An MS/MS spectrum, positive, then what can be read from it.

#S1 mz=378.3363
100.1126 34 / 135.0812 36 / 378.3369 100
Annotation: Ion formula probably C22H45NNaO2+. This ion alone may not settle the call. It comes off at 668 s.

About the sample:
Organism or sample type: Homo sapiens
Acquired on: LTQ Orbitrap Velos
Preparation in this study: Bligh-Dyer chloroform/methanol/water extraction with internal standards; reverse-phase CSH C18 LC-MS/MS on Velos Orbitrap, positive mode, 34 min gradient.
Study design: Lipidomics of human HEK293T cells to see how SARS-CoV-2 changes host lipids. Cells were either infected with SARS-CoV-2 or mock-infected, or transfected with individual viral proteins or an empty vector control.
Treatment: viral protein NSP8 plasmid
Material: cells
Strain: HEK293T
Time: 48 h
Dataset: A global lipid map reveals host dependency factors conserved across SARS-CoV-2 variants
